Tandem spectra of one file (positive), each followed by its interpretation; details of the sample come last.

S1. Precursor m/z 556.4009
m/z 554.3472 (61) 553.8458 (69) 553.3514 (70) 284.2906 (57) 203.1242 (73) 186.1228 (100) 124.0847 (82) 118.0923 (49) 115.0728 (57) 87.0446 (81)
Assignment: Ion formula probably C34H54NO5+. A better scan would help confirm this. Some main peaks are unassigned, so the spectrum may be mixed. Observed at 8.8 min.

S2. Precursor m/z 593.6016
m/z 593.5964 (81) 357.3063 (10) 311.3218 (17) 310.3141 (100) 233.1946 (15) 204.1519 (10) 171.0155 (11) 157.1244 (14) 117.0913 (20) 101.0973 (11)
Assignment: Ion formula probably C38H77N2O2+. A better scan would help confirm this. Some main peaks are unassigned, so the spectrum may be mixed. Observed at 8.5 min.

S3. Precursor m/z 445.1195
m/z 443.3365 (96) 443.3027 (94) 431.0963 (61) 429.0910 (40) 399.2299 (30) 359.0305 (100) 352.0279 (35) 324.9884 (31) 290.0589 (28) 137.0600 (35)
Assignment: Ion formula probably C20H26KN2O5S+. A better scan would help confirm this. Observed at 8.6 min.

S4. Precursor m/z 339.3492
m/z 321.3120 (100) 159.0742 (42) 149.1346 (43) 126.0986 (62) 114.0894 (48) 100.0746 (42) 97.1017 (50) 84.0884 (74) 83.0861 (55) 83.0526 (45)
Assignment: Low-mass fragments fit 97.1017 C7H13+, 83.0861 C6H11+. Observed at 8.5 min.

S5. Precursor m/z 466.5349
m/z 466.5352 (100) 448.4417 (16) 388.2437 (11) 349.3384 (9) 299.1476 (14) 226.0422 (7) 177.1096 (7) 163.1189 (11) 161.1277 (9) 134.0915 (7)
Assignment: Ion formula probably C32H68N+. A better scan would help confirm this. Observed at 8.4 min.

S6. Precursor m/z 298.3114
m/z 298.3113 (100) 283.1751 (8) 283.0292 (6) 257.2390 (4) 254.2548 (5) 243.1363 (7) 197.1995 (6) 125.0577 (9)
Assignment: Ion formula probably C19H40NO+. Observed at 7.9 min.

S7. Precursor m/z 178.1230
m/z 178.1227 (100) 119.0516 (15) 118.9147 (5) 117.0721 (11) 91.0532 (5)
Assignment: The ion is C11H16NO+. Observed at 7.0 min.

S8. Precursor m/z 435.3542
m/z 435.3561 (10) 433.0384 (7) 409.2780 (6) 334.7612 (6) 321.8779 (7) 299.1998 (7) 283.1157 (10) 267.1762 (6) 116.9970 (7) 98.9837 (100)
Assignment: Ion formula probably C24H48N2NaO3+. A better scan would help confirm this. Confidence 0.70. Observed at 7.6 min.
Possible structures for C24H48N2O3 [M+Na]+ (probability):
- 2-amino-6-(octadecanoylamino)hexanoic acid, CCCCCCCCCCCCCCCCCC(=O)NCCCCC(N)C(=O)O 0.33
- other 0.67

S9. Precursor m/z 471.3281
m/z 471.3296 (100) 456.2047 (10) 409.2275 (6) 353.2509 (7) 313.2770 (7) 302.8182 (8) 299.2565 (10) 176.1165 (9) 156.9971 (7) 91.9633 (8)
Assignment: Ion formula probably C24H48NaO7+. Another ion of the same compound would help confirm this. Observed at 7.3 min.

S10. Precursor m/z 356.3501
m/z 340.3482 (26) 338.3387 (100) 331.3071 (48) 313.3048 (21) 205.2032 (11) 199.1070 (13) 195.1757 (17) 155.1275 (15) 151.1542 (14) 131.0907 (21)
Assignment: The ion is C22H46NO2+. A better scan would help confirm this. Observed at 7.1 min.

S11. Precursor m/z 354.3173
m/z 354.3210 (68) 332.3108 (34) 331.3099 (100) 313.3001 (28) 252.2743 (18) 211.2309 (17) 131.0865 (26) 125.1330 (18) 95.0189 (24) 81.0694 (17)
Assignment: Low-mass fragments fit 125.1330 C9H17+, 81.0694 C6H9+. Observed at 6.9 min.

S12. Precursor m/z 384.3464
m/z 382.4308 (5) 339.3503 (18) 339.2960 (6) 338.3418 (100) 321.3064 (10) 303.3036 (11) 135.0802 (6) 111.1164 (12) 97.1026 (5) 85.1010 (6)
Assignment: Ion C23H46NO3+, likely [M+H]+ of C23H45NO3; structure open. Confidence 0.72. Observed at 7.7 min.
Annotated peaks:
- m/z 85.1010 C6H13+
- m/z 111.1164 C8H15+
- m/z 135.0802 C9H11O+
- m/z 303.3036 C22H39+ loss of CH7NO3
- m/z 338.3418 C22H44NO+ loss of CH2O2

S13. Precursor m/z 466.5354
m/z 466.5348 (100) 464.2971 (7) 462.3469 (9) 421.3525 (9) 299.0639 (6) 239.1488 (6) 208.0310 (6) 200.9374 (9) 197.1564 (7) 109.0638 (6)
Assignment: Ion formula probably C32H68N+. A better scan would help confirm this. Observed at 8.8 min.

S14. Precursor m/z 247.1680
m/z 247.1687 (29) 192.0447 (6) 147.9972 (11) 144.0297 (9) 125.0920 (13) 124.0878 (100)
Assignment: Ion formula probably C12H19N6+. A better scan would help confirm this. Observed at 6.7 min.

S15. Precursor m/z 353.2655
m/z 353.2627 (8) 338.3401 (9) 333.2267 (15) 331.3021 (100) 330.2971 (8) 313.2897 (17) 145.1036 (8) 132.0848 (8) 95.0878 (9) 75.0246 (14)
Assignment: The ion is C19H38NaO4+. Another ion of the same compound would help confirm this. Some main peaks are unassigned, so the spectrum may be mixed. Observed at 7.2 min.

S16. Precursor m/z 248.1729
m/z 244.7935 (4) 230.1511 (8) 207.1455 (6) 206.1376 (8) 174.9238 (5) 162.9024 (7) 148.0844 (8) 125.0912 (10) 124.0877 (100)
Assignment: Ion formula probably C16H23O2+. What was isolated is the M+1 isotope of that ion. Confidence 0.67. Observed at 7.1 min.

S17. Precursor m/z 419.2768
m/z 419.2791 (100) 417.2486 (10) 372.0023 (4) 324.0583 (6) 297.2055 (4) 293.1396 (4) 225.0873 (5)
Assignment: Ion formula probably C25H39O5+. A better scan would help confirm this. Observed at 6.5 min.

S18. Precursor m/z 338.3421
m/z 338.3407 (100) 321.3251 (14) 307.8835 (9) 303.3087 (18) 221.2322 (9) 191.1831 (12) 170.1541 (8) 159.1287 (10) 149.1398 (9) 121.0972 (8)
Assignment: Ion formula probably C22H44NO+. Observed at 7.1 min.

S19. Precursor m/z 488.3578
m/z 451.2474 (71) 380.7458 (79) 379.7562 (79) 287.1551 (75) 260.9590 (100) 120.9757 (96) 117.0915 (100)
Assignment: Ion formula probably C26H50NO7+. Observed at 6.8 min.

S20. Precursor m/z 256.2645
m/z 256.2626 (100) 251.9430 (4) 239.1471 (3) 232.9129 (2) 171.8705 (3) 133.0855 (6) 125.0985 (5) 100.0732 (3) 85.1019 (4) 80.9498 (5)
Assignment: The ion is C16H34NO+. A better scan would help confirm this. Observed at 7.1 min.

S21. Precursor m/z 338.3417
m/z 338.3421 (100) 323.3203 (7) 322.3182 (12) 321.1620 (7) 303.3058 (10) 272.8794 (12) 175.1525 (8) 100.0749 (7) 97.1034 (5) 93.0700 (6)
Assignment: Ion formula probably C22H44NO+. Observed at 7.7 min.

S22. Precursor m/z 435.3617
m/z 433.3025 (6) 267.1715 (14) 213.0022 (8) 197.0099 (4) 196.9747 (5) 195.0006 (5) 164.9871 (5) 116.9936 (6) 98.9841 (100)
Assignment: Ion C24H52O4P+, likely [M+H]+ of C24H51O4P; structure open. A better scan would help confirm this. Confidence 0.83. Observed at 8.6 min.
Possible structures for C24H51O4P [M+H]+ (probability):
- Tris(2-ethylhexyl)phosphate, CCCCC(CC)COP(=O)(OCC(CC)CCCC)OCC(CC)CCCC 0.27
- trioctyl phosphate, CCCCCCCCOP(=O)(OCCCCCCCC)OCCCCCCCC 0.04
- didodecyl hydrogen phosphate, CCCCCCCCCCCCOP(=O)(O)OCCCCCCCCCCCC 0.03
- other 0.66
Annotated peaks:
- m/z 98.9841 H4O4P+
- m/z 267.1715 C12H28O4P+

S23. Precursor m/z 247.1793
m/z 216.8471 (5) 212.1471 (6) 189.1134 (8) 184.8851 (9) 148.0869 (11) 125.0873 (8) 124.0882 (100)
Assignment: Candidate ion formulas, none certain: C15H23N2O+, score 0.21. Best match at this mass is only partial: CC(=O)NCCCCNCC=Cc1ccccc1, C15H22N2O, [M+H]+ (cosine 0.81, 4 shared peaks). Observed at 7.5 min.

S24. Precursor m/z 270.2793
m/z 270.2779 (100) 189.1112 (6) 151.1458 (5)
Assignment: Ion formula probably C17H36NO+. A better scan would help confirm this. Observed at 7.6 min.

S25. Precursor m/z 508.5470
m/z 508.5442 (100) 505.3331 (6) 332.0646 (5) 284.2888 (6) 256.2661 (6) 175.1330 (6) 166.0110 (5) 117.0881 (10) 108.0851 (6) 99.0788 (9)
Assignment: Ion formula probably C34H70NO+. A better scan would help confirm this. Observed at 8.6 min.

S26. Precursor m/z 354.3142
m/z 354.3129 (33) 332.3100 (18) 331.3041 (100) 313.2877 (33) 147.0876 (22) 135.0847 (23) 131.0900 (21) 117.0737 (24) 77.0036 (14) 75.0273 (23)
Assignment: Ion formula probably C23H41NNa+. Another ion of the same compound would help confirm this. Some main peaks are unassigned, so the spectrum may be mixed. Observed at 7.8 min.

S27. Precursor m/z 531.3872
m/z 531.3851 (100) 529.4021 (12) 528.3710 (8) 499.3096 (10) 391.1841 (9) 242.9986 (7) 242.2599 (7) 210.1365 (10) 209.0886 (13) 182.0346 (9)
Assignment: Ion formula probably C27H56NaO8+. Another ion of the same compound would help confirm this. Observed at 6.7 min.

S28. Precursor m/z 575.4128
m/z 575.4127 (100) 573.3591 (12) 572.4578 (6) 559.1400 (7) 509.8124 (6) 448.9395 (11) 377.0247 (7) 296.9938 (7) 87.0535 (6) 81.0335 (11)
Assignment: The ion is C29H60NaO9+. Another ion of the same compound would help confirm this. Observed at 6.7 min.

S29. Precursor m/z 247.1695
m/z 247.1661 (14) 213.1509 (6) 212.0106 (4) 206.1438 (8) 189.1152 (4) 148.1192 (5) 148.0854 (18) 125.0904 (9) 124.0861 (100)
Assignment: Ion formula probably C16H23O2+. A better scan would help confirm this. Some main peaks are unassigned, so the spectrum may be mixed. Observed at 7.4 min.

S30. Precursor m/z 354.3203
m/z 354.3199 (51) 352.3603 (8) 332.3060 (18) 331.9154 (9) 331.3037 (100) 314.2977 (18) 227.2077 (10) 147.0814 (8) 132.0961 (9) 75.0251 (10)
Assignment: No confident match or formula. Observed at 7.5 min.

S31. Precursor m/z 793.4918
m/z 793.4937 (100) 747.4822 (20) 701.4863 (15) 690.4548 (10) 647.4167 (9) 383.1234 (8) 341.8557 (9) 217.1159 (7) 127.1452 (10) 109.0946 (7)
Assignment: The ion is C38H74NaO15+. Another ion of the same compound would help confirm this. Observed at 6.7 min.

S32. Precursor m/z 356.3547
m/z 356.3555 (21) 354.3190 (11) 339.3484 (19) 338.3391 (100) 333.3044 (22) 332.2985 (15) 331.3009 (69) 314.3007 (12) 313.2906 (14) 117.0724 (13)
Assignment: The ion is C22H46NO2+. A better scan would help confirm this. Observed at 7.2 min.

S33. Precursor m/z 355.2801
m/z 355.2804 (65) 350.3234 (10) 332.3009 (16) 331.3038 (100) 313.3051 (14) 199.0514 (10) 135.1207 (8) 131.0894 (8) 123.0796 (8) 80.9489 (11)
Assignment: No confident match or formula. Observed at 6.7 min.

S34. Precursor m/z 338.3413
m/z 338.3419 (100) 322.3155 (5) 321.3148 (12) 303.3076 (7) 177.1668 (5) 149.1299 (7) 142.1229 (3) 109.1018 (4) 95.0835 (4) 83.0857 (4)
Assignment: Likely the lipid FA 22:1 amide (C22H43NO, [M+H]+). Observed at 8.4 min.

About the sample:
Instrument: maXis
Study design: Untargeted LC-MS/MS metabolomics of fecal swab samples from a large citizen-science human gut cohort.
Run details: run type: blank
Dataset: AmericanGut3K dataset
Keywords: Fecal
